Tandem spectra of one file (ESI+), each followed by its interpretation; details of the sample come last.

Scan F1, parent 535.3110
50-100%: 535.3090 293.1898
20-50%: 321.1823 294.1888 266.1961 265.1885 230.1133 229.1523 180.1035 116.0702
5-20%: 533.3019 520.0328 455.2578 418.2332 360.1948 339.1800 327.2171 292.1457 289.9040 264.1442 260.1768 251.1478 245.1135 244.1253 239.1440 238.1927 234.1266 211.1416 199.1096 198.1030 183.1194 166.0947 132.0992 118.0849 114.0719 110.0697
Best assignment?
Fragments with one fitting formula: 118.0849 C5H12NO2+, 116.0702 C5H10NO2+. Eluted at 4.1 min.

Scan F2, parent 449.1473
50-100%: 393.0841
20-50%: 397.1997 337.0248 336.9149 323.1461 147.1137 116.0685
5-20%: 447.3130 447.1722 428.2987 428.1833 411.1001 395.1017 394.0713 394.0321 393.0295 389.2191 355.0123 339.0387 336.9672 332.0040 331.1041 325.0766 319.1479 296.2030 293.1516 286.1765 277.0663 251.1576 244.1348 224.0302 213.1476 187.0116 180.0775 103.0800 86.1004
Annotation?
Losses from the precursor: C4H8 to 393.0841. Fragments with one fitting formula: 116.0685 C5H10NO2+. Eluted at 4.6 min.

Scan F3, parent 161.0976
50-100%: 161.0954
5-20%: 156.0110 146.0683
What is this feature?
Best ion formula, uncertain: C11H13O+. Possibly formed in the source. Eluted at 6.1 min.

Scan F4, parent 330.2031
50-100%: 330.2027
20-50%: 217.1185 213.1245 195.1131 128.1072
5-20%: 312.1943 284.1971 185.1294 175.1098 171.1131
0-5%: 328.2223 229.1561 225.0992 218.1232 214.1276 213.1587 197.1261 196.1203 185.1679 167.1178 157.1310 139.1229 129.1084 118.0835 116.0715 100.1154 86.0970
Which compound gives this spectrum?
Best ion formula, uncertain: C15H28N3O5+. Estimated probability 0.77. Eluted at 2.6 min.
Fragment ions: 116.0715: C5H10NO2+ | 128.1072: C7H14NO+ | 139.1229: C8H15N2+ | 167.1178: C9H15N2O+ | 171.1131: C8H15N2O2+ | 185.1294: C9H17N2O2+ | 195.1131: C10H15N2O2+ | 213.1245: C10H17N2O3+ | 217.1185: C9H17N2O4+ | 284.1971: C14H26N3O3+ (loss of CH2O2) | 312.1943: C15H26N3O4+ (loss of H2O) | 330.2027: C15H28N3O5+ precursor

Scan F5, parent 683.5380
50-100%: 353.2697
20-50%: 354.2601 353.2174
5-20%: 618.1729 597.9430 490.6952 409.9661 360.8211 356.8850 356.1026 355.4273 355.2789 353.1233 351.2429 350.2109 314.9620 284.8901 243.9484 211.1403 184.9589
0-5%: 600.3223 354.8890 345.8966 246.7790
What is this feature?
Best ion formula, uncertain: C38H76NaO8+. This scan alone may not settle the call. Eluted at 7.3 min.

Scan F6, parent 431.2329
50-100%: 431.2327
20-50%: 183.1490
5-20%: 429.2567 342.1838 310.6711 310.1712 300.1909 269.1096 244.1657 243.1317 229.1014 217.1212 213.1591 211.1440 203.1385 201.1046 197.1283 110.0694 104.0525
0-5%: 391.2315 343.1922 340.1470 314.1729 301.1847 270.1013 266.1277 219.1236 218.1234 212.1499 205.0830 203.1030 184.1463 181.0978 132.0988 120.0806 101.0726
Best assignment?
C19H35N4O5S+; most likely C19H34N4O5S as [M+H]+. No structure assigned. This scan alone may not settle the call. Estimated probability 0.91. Eluted at 2.3 min.
Fragment ions: 101.0726: C4H9N2O+ | 104.0525: C4H10NS+ | 110.0694: C5H8N3+ | 120.0806: C8H10N+ | 181.0978: C9H13N2O2+ | 183.1490: C10H19N2O+ | 197.1283: C10H17N2O2+ | 201.1046: C9H17N2OS+ | 203.1030: C8H15N2O4+ | 203.1385: C9H19N2O3+ | 205.0830: C7H13N2O5+ | 211.1440: C11H19N2O2+ | 213.1591: C11H21N2O2+ | 217.1212: C14H17O2+ | 243.1317: C11H19N2O4+ | 244.1657: C11H22N3O3+ | 266.1277: C16H16N3O+ | 269.1096: C16H17N2S+ | 300.1909: C14H26N3O4+ | 342.1838: C16H28N3O3S+ (loss of C3H7NO2) | 431.2327: C19H35N4O5S+ precursor

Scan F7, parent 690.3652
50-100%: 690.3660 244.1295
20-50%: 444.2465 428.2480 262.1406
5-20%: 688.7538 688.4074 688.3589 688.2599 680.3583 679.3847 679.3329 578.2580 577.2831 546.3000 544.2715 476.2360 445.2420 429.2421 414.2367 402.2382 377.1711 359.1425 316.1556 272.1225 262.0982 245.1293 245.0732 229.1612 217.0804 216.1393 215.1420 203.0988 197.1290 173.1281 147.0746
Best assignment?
Best ion formula, uncertain: C29H52N7O12+. Another ion of the same compound would help confirm this. Estimated probability 0.67. Eluted at 1.5 min.
Fragment ions: 173.1281: C8H17N2O2+ | 197.1290: C10H17N2O2+ | 215.1420: C15H19O+ | 216.1393: C14H18NO+ | 690.3660: C29H52N7O12+ precursor

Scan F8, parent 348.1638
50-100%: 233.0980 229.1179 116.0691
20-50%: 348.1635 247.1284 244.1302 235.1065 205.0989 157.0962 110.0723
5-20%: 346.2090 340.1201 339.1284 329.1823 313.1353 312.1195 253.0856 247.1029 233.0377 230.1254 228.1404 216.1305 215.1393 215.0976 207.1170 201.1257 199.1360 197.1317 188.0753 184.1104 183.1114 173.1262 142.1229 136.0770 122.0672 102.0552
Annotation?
Fragments with one fitting formula: 116.0691 C5H10NO2+, 102.0552 C4H8NO2+. Eluted at 1.2 min.

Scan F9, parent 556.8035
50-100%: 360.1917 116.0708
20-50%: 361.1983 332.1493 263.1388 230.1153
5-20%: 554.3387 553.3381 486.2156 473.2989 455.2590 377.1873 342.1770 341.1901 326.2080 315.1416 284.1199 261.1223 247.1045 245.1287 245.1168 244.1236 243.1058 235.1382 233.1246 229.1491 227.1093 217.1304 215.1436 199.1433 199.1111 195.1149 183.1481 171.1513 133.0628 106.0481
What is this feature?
Fragments with one fitting formula: 116.0708 C5H10NO2+, 106.0481 C3H8NO3+. Eluted at 3.3 min.

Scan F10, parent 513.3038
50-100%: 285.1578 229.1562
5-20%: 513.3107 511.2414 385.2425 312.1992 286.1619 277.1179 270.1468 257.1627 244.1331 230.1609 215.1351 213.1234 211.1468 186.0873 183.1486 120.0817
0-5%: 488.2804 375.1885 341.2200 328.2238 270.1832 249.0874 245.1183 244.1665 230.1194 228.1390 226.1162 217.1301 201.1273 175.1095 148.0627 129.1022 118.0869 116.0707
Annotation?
Best ion formula, uncertain: C23H41N6O7+. This scan alone may not settle the call. Estimated probability 0.72. Eluted at 2.5 min.
Fragment ions: 116.0707: C5H10NO2+ | 118.0869: C5H12NO2+ | 120.0817: C8H10N+ | 129.1022: C6H13N2O+ | 183.1486: C10H19N2O+ | 186.0873: C7H12N3O3+ | 211.1468: C16H19+ | 213.1234: C10H17N2O3+ | 244.1331: C15H18NO2+ | 285.1578: C12H21N4O4+

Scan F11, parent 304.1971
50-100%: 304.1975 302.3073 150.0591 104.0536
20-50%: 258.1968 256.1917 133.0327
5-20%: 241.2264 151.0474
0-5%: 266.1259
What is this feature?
Likely 2-(decanoylamino)-4-methylsulfanylbutanoic acid, CCCCCCCCCC(=O)NC(CCSC)C(=O)O (C15H29NO3S, [M+H]+). Estimated probability 0.83. Eluted at 5.3 min.
Fragment ions: 104.0536: C4H10NS+ | 133.0327: C5H9O2S+ (piece *C(CCSC)C(=O)O) | 150.0591: C5H12NO2S+ (piece *NC(CCSC)C(=O)O) | 256.1917: C14H26NO3+ (loss of CH4S)
Candidates for C15H29NO3S [M+H]+, with the chance of each: 83% 2-(decanoylamino)-4-methylsulfanylbutanoic acid, CCCCCCCCCC(=O)NC(CCSC)C(=O)O | 17% something else

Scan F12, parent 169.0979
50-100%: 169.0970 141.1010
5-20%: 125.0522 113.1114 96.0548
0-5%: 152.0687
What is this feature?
Best ion formula, uncertain: C8H13N2O2+. Estimated probability 0.62. Eluted at 1.7 min.
Fragment ions: 141.1010: C7H13N2O+ (loss of CO) | 152.0687: C8H10NO2+ (loss of NH3) | 169.0970: C8H13N2O2+ precursor
Candidates for C8H12N2O2 [M+H]+, with the chance of each: 7% 1-(1-methylcyclopropyl)piperazine-2,5-dione, CC1(N2CC(=O)NCC2=O)CC1 | 3% N-(1-cyclopropyl-2-oxopyrrolidin-3-yl)formamide, O=CNC1CCN(C2CC2)C1=O | 3% 6-oxo-1,7-diazaspiro[4.4]nonane-1-carbaldehyde, O=CN1CCCC12CCNC2=O | 87% something else

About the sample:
Organism: Staphylococcus hominis
MS platform: maXis
Material: bacterial culture supernatant extract
Setting: healthy human skin isolate
Medium: Tryptic Soy Broth
Extract: methanol
Project: Staphylococcus healthy skin isolates
MassIVE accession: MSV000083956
